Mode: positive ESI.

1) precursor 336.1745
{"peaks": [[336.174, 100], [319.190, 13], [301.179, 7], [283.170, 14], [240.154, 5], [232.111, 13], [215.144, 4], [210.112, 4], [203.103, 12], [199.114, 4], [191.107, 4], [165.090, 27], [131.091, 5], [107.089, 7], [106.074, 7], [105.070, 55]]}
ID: Fragments with one fitting formula: 105.070 C8H9+. Candidate ion formulas, none certain: C17H26N3O2S+, score 0.32. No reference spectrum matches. RT = 5.2 min

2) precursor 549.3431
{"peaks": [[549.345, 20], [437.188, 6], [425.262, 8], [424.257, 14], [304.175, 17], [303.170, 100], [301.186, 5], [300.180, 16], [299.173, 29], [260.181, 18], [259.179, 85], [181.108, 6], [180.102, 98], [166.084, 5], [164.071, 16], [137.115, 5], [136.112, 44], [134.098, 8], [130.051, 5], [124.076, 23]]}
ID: Fragments with one fitting formula: 136.112 C9H14N+, 130.051 C5H8NO3+. No formula scored well. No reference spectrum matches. RT = 5.8 min

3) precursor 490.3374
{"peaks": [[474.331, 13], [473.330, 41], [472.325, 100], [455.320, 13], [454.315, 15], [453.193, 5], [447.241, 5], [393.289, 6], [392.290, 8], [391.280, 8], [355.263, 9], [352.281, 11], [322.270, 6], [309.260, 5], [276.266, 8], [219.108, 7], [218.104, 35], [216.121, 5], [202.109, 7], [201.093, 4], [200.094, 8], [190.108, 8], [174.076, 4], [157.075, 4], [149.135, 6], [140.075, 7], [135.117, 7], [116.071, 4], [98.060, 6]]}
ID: Mass differences fit H2O to 472.325, 2 H2O to 454.315. Fragments with one fitting formula: 135.117 C10H15+. No formula scored well. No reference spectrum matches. RT = 5.6 min

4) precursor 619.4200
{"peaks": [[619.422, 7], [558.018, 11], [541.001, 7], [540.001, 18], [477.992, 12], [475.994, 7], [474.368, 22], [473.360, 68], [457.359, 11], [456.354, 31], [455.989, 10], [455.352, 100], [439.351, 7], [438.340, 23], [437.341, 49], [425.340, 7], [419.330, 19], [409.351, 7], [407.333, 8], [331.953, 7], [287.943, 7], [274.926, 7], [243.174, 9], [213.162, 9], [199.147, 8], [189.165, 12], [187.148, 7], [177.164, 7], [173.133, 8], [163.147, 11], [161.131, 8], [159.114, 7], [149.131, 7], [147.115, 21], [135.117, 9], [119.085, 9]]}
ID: Ion C36H59O8+, likely [M+H]+ of C36H58O8; structure open. Estimated probability 0.76. RT = 4.8 min.
Annotated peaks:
  619.422 = precursor
  474.368 = C30H50O4+•
  473.360 = C30H49O4+
  455.352 = C30H47O3+
  437.341 = C30H45O2+
  425.340 = C29H45O2+
  243.174 = C17H23O+
  213.162 = C16H21+
  199.147 = C15H19+
  189.165 = C14H21+
  187.148 = C14H19+
  177.164 = C13H21+
  173.133 = C13H17+
  149.131 = C11H17+
  135.117 = C10H15+
  119.085 = C9H11+

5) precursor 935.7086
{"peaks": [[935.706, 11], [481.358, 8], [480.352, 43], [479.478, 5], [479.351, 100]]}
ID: Ion formula probably C60H96NaO6+. Estimated probability 0.79. RT = 8.2 min

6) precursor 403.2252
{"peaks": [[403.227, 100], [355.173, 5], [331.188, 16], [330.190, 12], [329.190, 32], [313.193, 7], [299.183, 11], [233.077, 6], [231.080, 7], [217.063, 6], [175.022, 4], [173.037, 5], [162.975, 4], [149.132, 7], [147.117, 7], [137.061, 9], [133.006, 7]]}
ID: Fragments with one fitting formula: 149.132 C11H17+, 147.117 C11H15+, 137.061 C8H9O2+. No formula scored well. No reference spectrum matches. RT = 10.0 min

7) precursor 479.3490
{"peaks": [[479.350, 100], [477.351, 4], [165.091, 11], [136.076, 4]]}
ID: Ion C30H48NaO3+, likely [M+Na]+ of C30H48O3; structure open. This ion alone may not settle the call. Estimated probability 0.85. RT = 8.1 min.
Annotated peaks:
  479.350 = precursor
  165.091 = C10H13O2+

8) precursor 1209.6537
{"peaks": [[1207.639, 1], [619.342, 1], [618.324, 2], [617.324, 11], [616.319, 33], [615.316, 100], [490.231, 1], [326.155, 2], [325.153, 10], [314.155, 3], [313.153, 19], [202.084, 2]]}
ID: Ion formula probably C66H88N8NaO12+. The selected precursor is its M+2 isotope peak. RT = 5.4 min

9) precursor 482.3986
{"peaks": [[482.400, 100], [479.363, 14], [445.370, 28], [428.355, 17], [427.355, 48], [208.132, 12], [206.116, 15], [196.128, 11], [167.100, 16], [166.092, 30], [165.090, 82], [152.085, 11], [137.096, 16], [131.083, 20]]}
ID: Ion formula probably C32H52NO2+. A better scan would help confirm this. Estimated probability 0.63. RT = 8.9 min.
Annotated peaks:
  482.400 = precursor
  445.370 = C32H47N+•
  427.355 = C29H47O2+ loss of C3H5N
  208.132 = C12H18NO2+
  206.116 = C12H16NO2+
  165.090 = C10H13O2+
  137.096 = C9H13O+

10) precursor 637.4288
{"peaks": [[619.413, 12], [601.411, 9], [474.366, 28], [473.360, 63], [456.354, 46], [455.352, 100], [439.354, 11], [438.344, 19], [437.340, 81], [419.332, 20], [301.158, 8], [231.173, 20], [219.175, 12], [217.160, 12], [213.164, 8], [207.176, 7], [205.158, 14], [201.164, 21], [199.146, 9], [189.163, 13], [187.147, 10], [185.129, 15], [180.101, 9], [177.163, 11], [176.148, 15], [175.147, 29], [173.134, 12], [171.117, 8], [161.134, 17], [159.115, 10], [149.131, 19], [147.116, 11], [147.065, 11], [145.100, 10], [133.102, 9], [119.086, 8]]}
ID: Ion formula probably C36H61O9+. Estimated probability 0.80. RT = 4.8 min.
Annotated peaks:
  601.411 = C36H57O7+ loss of 2 H2O
  473.360 = C30H49O4+
  455.352 = C30H47O3+
  439.354 = C30H47O2+
  301.158 = C22H21O+
  231.173 = C16H23O+
  219.175 = C15H23O+
  217.160 = C15H21O+
  213.164 = C16H21+
  205.158 = C14H21O+
  201.164 = C15H21+
  189.163 = C14H21+
  187.147 = C14H19+
  177.163 = C13H21+
  175.147 = C13H19+
  171.117 = C13H15+
  147.116 = C11H15+
  147.065 = C6H11O4+
  145.100 = C11H13+
  133.102 = C10H13+
  119.086 = C9H11+
Ranked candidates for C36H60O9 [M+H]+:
  CC1OC(OC2CCC3(C)C(CCC4(C)C3C(O)C=C3C5CC(C)(C)CCC5(CO)C(O)CC34C)C2(C)CO)C(O)C(O)C1O (0.39)
  none of these (0.61)

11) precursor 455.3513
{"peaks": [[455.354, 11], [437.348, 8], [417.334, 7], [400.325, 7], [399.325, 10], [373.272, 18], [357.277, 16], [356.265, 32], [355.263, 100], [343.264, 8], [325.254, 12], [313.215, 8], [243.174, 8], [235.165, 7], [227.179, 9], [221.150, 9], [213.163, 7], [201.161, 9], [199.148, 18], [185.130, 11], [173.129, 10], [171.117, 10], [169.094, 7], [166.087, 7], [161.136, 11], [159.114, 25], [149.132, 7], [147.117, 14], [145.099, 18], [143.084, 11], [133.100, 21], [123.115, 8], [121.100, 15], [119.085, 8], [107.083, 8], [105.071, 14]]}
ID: Ion formula probably C30H47O3+. Estimated probability 0.88. RT = 4.8 min.
Annotated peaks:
  455.354 = precursor
  417.334 = C27H45O3+ loss of C3H2
  399.325 = C27H43O2+ loss of C3H4O
  373.272 = C24H37O3+ loss of C6H10
  357.277 = C24H37O2+ loss of C6H10O
  355.263 = C24H35O2+
  343.264 = C23H35O2+
  325.254 = C23H33O+
  313.215 = C21H29O2+
  243.174 = C17H23O+
  227.179 = C17H23+
  213.163 = C16H21+
  199.148 = C15H19+
  171.117 = C13H15+
  149.132 = C11H17+
  147.117 = C11H15+
  133.100 = C10H13+
  121.100 = C9H13+
  119.085 = C9H11+
  105.071 = C8H9+

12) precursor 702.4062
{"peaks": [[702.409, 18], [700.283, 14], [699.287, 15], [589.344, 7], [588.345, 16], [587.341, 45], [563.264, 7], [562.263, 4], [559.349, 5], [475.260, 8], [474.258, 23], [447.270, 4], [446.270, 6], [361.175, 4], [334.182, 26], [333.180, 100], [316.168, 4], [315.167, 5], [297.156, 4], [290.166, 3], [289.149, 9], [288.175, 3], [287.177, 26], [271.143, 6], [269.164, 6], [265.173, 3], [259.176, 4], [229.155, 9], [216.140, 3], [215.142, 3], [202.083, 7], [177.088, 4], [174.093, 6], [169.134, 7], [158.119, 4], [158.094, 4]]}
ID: Fragments with one fitting formula: 169.134 C9H17N2O+. Candidate ion formulas, none certain: C40H53FN5O5+, score 0.09. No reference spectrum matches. RT = 5.5 min

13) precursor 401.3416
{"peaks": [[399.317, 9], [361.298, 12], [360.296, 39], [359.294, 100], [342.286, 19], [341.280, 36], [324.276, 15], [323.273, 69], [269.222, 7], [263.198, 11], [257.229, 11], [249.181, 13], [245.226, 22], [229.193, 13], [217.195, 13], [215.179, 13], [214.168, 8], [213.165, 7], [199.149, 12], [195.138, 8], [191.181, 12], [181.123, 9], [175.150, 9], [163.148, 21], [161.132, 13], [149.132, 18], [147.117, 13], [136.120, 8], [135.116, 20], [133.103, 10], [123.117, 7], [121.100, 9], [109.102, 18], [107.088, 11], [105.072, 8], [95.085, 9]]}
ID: Mass differences fit C3H6 to 359.294. Fragments with one fitting formula: 163.148 C12H19+, 161.132 C12H17+, 149.132 C11H17+, 147.117 C11H15+, 123.117 C9H15+, 109.102 C8H13+. No formula scored well. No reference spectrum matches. RT = 7.5 min

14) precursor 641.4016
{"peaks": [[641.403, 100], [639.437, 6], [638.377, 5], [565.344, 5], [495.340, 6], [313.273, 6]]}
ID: The ion is C36H58NaO8+. This ion alone may not settle the call. RT = 5.7 min

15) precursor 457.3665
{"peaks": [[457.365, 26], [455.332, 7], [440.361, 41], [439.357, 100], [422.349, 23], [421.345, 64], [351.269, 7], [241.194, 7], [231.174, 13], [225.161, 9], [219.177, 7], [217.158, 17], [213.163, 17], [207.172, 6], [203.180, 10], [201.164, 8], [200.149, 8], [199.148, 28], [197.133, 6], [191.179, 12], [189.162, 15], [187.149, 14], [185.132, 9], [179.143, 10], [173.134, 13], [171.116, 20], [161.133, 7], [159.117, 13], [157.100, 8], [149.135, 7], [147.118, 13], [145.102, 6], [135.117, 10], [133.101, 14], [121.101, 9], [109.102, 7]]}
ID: Ion C30H49O3+, likely [M+H]+ of C30H48O3; structure open. Estimated probability 0.85. RT = 8.1 min.
Annotated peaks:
  457.365 = precursor
  439.357 = C30H47O2+ loss of H2O
  421.345 = C30H45O+ loss of 2 H2O
  241.194 = C18H25+
  231.174 = C16H23O+
  217.158 = C15H21O+
  213.163 = C16H21+
  203.180 = C15H23+
  201.164 = C15H21+
  199.148 = C15H19+
  197.133 = C15H17+
  191.179 = C14H23+
  187.149 = C14H19+
  185.132 = C14H17+
  179.143 = C12H19O+
  171.116 = C13H15+
  161.133 = C12H17+
  159.117 = C12H15+
  157.100 = C12H13+
  145.102 = C11H13+
  135.117 = C10H15+
  133.101 = C10H13+
  121.101 = C9H13+
  109.102 = C8H13+

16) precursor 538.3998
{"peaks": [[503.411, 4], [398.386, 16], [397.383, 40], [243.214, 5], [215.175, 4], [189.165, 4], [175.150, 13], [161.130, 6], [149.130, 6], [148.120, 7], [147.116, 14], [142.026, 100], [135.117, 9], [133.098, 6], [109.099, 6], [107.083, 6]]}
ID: Ion C31H57NO4P+, likely [M+H]+ of C31H56NO4P; structure open. Class: Steroids and steroid derivatives. Estimated probability 0.75. RT = 9.7 min.
Annotated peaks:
  397.383 = C29H49+
  147.116 = C11H15+
  142.026 = C2H9NO4P+
  135.117 = C10H15+
Ranked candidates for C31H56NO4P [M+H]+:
  CCC(CCC(C)C1CCC2C3CC=C4CC(OP(=O)(O)OCCN)CCC4(C)C3CCC12C)C(C)C (0.30)
  none of these (0.70)

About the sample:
Species: Homo sapiens
Instrument: maXis
Study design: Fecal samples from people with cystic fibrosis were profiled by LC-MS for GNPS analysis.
Clinical group: cystic fibrosis
Material: feces
Study: CF Fecal study
